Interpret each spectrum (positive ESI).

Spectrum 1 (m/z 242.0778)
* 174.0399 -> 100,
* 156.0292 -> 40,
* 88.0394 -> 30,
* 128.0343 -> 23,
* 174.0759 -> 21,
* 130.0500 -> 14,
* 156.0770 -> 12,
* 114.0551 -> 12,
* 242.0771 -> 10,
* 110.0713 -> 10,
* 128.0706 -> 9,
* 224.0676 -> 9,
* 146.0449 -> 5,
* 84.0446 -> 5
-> Likely formula C9H11N3O5 ([M+H]+, ion C9H12N3O5+). Likely class: Carboxylic acids and derivatives. Retention 34 s.
Fragment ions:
- 84.0446 = C4H6NO+ (loss of C5H6N2O4)
- 88.0394 = C3H6NO2+ (loss of C6H6N2O3)
- 110.0713 = C5H8N3+ (loss of C4H4O5)
- 114.0551 = C5H8NO2+ (loss of C4H4N2O3)
- 128.0343 = C5H6NO3+ (loss of C4H6N2O2)
- 128.0706 = C6H10NO2+ (loss of C3H2N2O3)
- 130.0500 = C5H8NO3+ (loss of C4H4N2O2)
- 146.0449 = C5H8NO4+ (loss of C4H4N2O)
- 156.0292 = C6H6NO4+ (loss of C3H6N2O)
- 156.0770 = C6H10N3O2+ (loss of C3H2O3)
- 174.0399 = C6H8NO5+ (loss of C3H4N2)
- 174.0759 = C7H12NO4+ (loss of C2N2O)
- 224.0676 = C9H10N3O4+ (loss of H2O)
- 242.0771 = precursor

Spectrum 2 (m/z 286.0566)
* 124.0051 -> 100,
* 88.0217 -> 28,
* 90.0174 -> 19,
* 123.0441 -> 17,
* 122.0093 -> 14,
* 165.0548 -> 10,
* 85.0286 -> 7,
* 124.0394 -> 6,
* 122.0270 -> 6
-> Low-mass fragments fit 124.0394 C6H6NO2+, 123.0441 C7H7O2+, 85.0286 C4H5O2+. Retention 40 s.

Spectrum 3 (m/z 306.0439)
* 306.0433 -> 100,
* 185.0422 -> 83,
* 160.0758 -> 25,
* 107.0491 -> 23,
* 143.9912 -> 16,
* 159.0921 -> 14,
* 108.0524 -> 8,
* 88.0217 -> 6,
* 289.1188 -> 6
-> Likely CN(C)C(=S)SC1OC(CO)C(O)C(O)C1O (C9H17NO5S2, [M+Na]+). Retention 45 s.
Ranked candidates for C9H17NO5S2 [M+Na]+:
- 0.72 CN(C)C(=S)SC1OC(CO)C(O)C(O)C1O
- 0.28 not listed
Fragment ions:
- 88.0217 = C3H6NS+
- 107.0491 = C7H7O+ (loss of C2H10NNaO4S2)
- 143.9912 = C3H7NNaS2+ (loss of C6H10O5)
- 306.0433 = precursor

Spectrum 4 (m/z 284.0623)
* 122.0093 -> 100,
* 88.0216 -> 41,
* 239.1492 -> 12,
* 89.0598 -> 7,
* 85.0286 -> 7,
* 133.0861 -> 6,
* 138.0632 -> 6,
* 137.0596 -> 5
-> Likely CN(C)C(=S)SC1OC(CO)C(O)C(O)C1O (C9H17NO5S2, [M+H]+). Likely class: Organooxygen compounds. Retention 51 s.
Ranked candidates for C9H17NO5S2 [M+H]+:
- 0.70 CN(C)C(=S)SC1OC(CO)C(O)C(O)C1O
- 0.30 not listed
Fragment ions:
- 85.0286 = C4H5O2+ (loss of C5H13NO3S2)
- 88.0216 = C3H6NS+ (loss of C6H12O5S)
- 89.0598 = C4H9O2+ (loss of C5H9NO3S2)
- 122.0093 = C3H8NS2+ (loss of C6H10O5)
- 133.0861 = C6H13O3+ (loss of C3H5NO2S2)
- 137.0596 = C8H9O2+ (loss of CH9NO3S2)

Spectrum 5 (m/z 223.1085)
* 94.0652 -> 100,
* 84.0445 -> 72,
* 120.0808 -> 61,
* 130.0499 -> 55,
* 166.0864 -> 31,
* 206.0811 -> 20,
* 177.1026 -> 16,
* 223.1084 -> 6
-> [M+H]+ of C11H14N2O3; best candidate, uncertain: H-glu(anilide)-oh, NC(CCC(=O)Nc1ccccc1)C(=O)O. Retention 63 s.
Ranked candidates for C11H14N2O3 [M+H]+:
- 0.68 H-glu(anilide)-oh, NC(CCC(=O)Nc1ccccc1)C(=O)O
- 0.32 not listed
Fragment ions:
- 84.0445 = C4H6NO+ (loss of C7H9NO2)
- 94.0652 = C6H8N+ (loss of C5H7NO3)
- 120.0808 = C8H10N+ (loss of C3H5NO3)
- 130.0499 = C5H8NO3+ (loss of C6H7N)
- 166.0864 = C9H12NO2+ (loss of C2H3NO)
- 177.1026 = C10H13N2O+ (loss of CH2O2)
- 206.0811 = C11H12NO3+ (loss of NH3)
- 223.1084 = precursor

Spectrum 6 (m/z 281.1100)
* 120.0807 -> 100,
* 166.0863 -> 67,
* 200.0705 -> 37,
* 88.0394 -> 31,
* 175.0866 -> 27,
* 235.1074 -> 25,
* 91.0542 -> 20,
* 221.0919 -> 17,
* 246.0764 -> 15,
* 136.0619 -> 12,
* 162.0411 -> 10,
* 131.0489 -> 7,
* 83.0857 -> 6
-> Low-mass fragments fit 162.0411 C6H4N5O+, 136.0619 C5H6N5+, 120.0807 C8H10N+, 91.0542 C7H7+, 88.0394 C3H6NO2+, 83.0857 C6H11+. Retention 66 s.

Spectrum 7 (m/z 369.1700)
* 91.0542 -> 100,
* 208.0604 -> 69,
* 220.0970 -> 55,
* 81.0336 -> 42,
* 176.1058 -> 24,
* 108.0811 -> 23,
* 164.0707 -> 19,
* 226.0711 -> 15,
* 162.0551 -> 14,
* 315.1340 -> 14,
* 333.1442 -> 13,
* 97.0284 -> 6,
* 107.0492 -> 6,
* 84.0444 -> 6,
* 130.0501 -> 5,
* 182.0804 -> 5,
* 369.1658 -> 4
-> Low-mass fragments fit 130.0501 C5H8NO3+, 108.0811 C7H10N+, 107.0492 C7H7O+, 97.0284 C5H5O2+, 91.0542 C7H7+, 84.0444 C4H6NO+, 81.0336 C5H5O+. Retention 78 s.

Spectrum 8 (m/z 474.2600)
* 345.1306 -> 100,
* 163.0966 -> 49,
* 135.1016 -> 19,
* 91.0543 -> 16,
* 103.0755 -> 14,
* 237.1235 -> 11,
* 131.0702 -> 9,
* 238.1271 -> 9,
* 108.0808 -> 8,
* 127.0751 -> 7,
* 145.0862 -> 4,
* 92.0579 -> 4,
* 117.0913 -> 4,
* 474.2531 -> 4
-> Low-mass fragments fit 135.1016 C6H15O3+, 131.0702 C6H11O3+, 108.0808 C7H10N+, 103.0755 C5H11O2+, 91.0543 C7H7+. Ranked ion formulas (unconfirmed): C25H36N3O6+ (92% of fragment height). Retention 79 s.

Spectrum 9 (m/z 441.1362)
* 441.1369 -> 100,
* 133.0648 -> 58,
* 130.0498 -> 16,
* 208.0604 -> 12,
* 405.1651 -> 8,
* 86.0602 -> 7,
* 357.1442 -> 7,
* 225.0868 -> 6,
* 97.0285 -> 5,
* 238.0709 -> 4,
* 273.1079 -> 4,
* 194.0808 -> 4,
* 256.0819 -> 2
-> Tentative composition C18H26NaO11+. This ion alone may not settle the call. Retention 82 s.
Fragment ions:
- 97.0285 = C5H5O2+
- 133.0648 = C9H9O+
- 441.1369 = precursor

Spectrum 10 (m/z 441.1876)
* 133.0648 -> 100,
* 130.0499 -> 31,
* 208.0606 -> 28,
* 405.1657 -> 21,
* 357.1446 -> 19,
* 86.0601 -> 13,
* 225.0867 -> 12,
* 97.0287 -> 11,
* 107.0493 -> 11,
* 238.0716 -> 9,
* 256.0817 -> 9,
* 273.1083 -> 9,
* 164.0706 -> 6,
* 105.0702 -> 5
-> Losses from the precursor: 2 H2O to 405.1657. Ranked ion formulas (unconfirmed): C20H29N2O9+ (97% of fragment height). Top candidate: [M+H]+ of C20H28N2O9. If C20H29N2O9+: main product ions: 405.1657 C20H25N2O7+, 357.1446 C19H21N2O5+, 273.1083 C11H17N2O6+, 256.0817 C11H14NO6+, 238.0716 C11H12NO5+, 225.0867 C10H13N2O4+, 208.0606 C10H10NO4+, 164.0706 C9H10NO2+, 133.0648 C9H9O+, 130.0499 C5H8NO3+, 107.0493 C7H7O+, 105.0702 C8H9+, 97.0287 C5H5O2+, 86.0601 C4H8NO+. Retention 85 s.

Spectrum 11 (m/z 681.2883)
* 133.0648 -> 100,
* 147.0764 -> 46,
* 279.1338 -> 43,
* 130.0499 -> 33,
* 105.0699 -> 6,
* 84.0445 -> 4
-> Low-mass fragments fit 147.0764 C5H11N2O3+, 130.0499 C5H8NO3+, 105.0699 C8H9+. Ranked ion formulas (unconfirmed): C32H45N2O14+ (100% of fragment height). Retention 91 s.

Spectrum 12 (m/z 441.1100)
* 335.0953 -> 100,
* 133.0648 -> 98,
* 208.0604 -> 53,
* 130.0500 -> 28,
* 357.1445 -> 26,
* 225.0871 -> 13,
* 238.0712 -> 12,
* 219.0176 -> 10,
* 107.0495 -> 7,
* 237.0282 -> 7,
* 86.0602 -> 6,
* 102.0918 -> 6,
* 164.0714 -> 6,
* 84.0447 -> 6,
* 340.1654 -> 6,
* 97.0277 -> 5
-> Low-mass fragments fit 130.0500 C5H8NO3+, 107.0495 C7H7O+, 102.0918 C5H12NO+, 86.0602 C4H8NO+, 84.0447 C4H6NO+. Ranked ion formulas (unconfirmed): C20H22N2NaO6S+ (97% of fragment height). Retention 99 s.

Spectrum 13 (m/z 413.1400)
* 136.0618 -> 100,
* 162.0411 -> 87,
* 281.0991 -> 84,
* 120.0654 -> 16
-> Likely N6-Threonylcarbamoyladenosine, CC(O)C(NC(=O)Nc1ncnc2c1ncn2C1OC(CO)C(O)C1O)C(=O)O (C15H20N6O8, [M+H]+). Retention 103 s.
Ranked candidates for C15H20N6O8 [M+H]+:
- 0.76 N6-Threonylcarbamoyladenosine, CC(O)C(NC(=O)Nc1ncnc2c1ncn2C1OC(CO)C(O)C1O)C(=O)O
- 0.24 not listed
Fragment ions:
- 120.0654 = C4H10NO3+ (*NC(C(=O)O)C(C)O)
- 136.0618 = C5H6N5+ protonated adenine
- 162.0411 = C6H4N5O+
- 281.0991 = C10H13N6O4+ (*n1cnc2c(NC(=O)NC(C(=O)O)C(C)O)ncnc21)

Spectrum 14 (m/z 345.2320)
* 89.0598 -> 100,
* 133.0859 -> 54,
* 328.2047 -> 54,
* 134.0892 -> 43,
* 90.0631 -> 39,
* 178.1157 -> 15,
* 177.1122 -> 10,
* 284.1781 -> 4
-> Likely heptaethylene glycol, OCCOCCOCCOCCOCCOCCOCCO (C14H30O8, [M+NH4]+). What was isolated is the M+1 isotope of that ion. Retention 107 s.

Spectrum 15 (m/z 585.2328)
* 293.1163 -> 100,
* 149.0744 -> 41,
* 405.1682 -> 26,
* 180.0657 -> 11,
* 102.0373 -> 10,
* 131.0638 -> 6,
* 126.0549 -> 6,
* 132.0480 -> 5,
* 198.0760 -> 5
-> Losses from the precursor: C6H12O6 to 405.1682. Low-mass fragments fit 126.0549 C6H8NO2+. Retention 110 s.

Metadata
Source: Cucumis melo and Pseudomonas chlororaphis
Acquired on: Q Exactive
Preparation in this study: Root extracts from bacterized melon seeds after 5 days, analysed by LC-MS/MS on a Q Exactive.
Time: 5 days
Setting: root position: inicio
Strain: FZB42
Material: seed root
Title: Bacterized roots 3
